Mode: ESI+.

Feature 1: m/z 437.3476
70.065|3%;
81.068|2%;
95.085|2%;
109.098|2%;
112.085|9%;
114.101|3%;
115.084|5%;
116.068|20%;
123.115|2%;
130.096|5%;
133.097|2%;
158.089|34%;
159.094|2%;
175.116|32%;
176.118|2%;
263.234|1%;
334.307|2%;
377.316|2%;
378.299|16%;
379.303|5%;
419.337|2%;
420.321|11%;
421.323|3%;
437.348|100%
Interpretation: Tentatively the lipid FA 18:2 amide of arginine (C24H44N4O3, [M+H]+). Confidence 0.51. Observed at 6.2 min.
Peak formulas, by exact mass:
- m/z 437.348 precursor
- m/z 420.321 C24H42N3O3+ (NH3 lost)
- m/z 378.299 C23H40NO3+ (CH5N3 lost)
- m/z 334.307 C22H40NO+ (C2H5N3O2 lost)
- m/z 263.234 C18H31O+ (C6H14N4O2 lost)
- m/z 175.116 C6H15N4O2+
- m/z 158.089 C6H12N3O2+
- m/z 133.097 C5H13N2O2+
- m/z 130.096 C5H12N3O+
- m/z 123.115 C9H15+
- m/z 114.101 C5H12N3+
- m/z 112.085 C5H10N3+
- m/z 95.085 C7H11+
- m/z 81.068 C6H9+
- m/z 70.065 C4H8N+

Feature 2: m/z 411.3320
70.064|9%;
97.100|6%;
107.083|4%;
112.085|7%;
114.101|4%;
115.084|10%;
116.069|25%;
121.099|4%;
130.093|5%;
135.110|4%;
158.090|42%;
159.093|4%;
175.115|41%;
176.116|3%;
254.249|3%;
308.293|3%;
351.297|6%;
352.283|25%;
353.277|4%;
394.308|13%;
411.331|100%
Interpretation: Tentatively the lipid FA 16:1 amide of arginine (C22H42N4O3, [M+H]+). Confidence 0.63. Observed at 5.9 min.
Peak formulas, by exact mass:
- m/z 411.331 precursor
- m/z 353.277 C20H37N2O3+ (C2H6N2 lost)
- m/z 352.283 C21H38NO3+ (CH5N3 lost)
- m/z 351.297 C21H39N2O2+ (CH4N2O lost)
- m/z 308.293 C20H38NO+ (C2H5N3O2 lost)
- m/z 158.090 C6H12N3O2+
- m/z 121.099 C9H13+
- m/z 116.069 C5H10NO2+
- m/z 115.084 C5H11N2O+
- m/z 114.101 C5H12N3+
- m/z 112.085 C5H10N3+
- m/z 97.100 C7H13+
- m/z 70.064 C4H8N+

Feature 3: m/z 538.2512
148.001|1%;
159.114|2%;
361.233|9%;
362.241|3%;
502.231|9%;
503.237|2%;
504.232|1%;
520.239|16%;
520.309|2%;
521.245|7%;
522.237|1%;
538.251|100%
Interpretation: Candidate ion formulas, none certain: C26H42ClNNaO7+ (83% of fragment height); C29H36N3O7+ (77% of fragment height). Losses from the precursor: H2O to 520.239. Observed at 4.9 min.

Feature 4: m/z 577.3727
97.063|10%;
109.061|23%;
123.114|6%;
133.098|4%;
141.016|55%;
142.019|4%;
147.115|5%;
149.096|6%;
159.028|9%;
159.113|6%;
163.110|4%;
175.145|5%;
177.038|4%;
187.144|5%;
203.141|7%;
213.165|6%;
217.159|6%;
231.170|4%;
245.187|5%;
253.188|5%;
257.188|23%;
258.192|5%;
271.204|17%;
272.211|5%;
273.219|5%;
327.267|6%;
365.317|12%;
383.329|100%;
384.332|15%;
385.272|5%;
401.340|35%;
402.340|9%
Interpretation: C33H53O8+; most likely C33H52O8 as [M+H]+. No structure assigned. Class: Steroids and steroid derivatives. Confidence 0.84. Observed at 6.3 min.
Peak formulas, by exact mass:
- m/z 385.272 C25H37O3+ (C8H16O5 lost)
- m/z 383.329 C27H43O+ (C6H10O7 lost)
- m/z 365.317 C27H41+
- m/z 327.267 C23H35O+
- m/z 273.219 C19H29O+
- m/z 271.204 C19H27O+
- m/z 257.188 C18H25O+
- m/z 245.187 C17H25O+
- m/z 231.170 C16H23O+
- m/z 203.141 C14H19O+
- m/z 177.038 C6H9O6+
- m/z 175.145 C13H19+
- m/z 163.110 C11H15O+
- m/z 159.028 C6H7O5+
- m/z 147.115 C11H15+
- m/z 141.016 C6H5O4+
- m/z 133.098 C10H13+
- m/z 97.063 C6H9O+

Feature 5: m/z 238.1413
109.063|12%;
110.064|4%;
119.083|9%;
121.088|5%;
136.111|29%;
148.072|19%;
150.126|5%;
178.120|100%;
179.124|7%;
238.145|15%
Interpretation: C13H20NO3+; most likely C13H19NO3 as [M+H]+. No structure assigned. Confidence 0.85. Observed at 5.0 min.
Peak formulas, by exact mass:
- m/z 178.120 C11H16NO+ (C2H4O2 lost)
- m/z 150.126 C10H16N+ (C3H4O3 lost)
- m/z 136.111 C9H14N+ (C4H6O3 lost)
- m/z 119.083 C9H11+ (C4H9NO3 lost)
- m/z 109.063 C7H9O+ (C6H11NO2 lost)

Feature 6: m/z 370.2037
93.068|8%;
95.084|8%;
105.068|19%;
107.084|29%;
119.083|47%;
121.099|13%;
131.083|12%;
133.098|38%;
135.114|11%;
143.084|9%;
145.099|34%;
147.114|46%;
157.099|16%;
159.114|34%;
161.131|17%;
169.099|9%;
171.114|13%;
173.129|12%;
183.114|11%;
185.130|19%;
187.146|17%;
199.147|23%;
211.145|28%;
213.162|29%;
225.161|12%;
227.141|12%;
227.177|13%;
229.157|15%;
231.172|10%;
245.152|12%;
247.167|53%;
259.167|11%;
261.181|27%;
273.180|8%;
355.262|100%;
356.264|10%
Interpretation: Low-mass fragments fit 161.131 C12H17+, 145.099 C11H13+, 143.084 C11H11+, 105.068 C8H9+. Observed at 5.2 min.

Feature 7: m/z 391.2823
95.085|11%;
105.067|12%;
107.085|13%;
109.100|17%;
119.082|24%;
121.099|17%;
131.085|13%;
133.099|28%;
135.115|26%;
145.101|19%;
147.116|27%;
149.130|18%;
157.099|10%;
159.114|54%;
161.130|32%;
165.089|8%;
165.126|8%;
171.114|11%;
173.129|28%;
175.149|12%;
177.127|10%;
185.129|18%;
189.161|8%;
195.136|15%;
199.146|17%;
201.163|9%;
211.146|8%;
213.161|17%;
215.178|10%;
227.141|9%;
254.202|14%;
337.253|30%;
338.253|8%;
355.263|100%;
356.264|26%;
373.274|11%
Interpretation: C24H39O4+; most likely C24H38O4 as [M+H]+. No structure assigned. Class: Steroids and steroid derivatives. Confidence 0.80. Observed at 4.8 min.
Possible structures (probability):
- 0.16 CC(CCC(=O)O)C1CCC2C3CC(=O)C4CC(O)CCC4(C)C3CCC12C as [M+H]+
- 0.06 3beta,7beta-Dihydroxychol-5-en-24-oic Acid, CC(CCC(=O)O)C1CCC2C3C(O)C=C4CC(O)CCC4(C)C3CCC12C as [M+H]+
- 0.04 Muricholic acid, CC(CCC(=O)O)C1CCC2C3C(O)C(O)C4CC(O)CCC4(C)C3CCC12C as [M+H-H2O]+
- 0.04 12alpha-hydroxy-3-oxo-5beta-cholan-24-oate, CC(CCC(=O)O)C1CCC2C3CCC4CC(=O)CCC4(C)C3CC(O)C12C as [M+H]+
- 0.70 not listed
Peak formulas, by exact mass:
- m/z 254.202 C19H26+•
- m/z 215.178 C16H23+ (C8H16O4 lost)
- m/z 213.161 C16H21+ (C8H18O4 lost)
- m/z 211.146 C16H19+ (C8H20O4 lost)
- m/z 201.163 C15H21+ (C9H18O4 lost)
- m/z 199.146 C15H19+ (C9H20O4 lost)
- m/z 195.136 C12H19O2+ (C12H20O2 lost)
- m/z 189.161 C14H21+
- m/z 177.127 C12H17O+
- m/z 171.114 C13H15+
- m/z 165.126 C11H17O+
- m/z 165.089 C10H13O2+
- m/z 161.130 C12H17+
- m/z 159.114 C12H15+
- m/z 157.099 C12H13+
- m/z 149.130 C11H17+
- m/z 147.116 C11H15+
- m/z 145.101 C11H13+
- m/z 135.115 C10H15+
- m/z 133.099 C10H13+
- m/z 131.085 C10H11+
- m/z 121.099 C9H13+
- m/z 109.100 C8H13+
- m/z 107.085 C8H11+
- m/z 95.085 C7H11+

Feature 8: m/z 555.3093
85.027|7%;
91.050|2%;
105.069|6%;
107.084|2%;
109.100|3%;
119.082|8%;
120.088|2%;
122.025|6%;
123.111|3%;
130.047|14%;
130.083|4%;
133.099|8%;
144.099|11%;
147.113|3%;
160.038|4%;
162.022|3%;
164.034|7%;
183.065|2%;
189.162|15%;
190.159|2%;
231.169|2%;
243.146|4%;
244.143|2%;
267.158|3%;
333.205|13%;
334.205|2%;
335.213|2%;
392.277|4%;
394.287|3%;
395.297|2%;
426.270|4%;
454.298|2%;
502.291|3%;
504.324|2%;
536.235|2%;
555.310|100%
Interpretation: Low-mass fragments fit 133.099 C10H13+, 109.100 C8H13+, 107.084 C8H11+, 105.069 C8H9+. Observed at 5.1 min.

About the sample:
Species: Mus musculus
Mass spectrometer: impact
Method: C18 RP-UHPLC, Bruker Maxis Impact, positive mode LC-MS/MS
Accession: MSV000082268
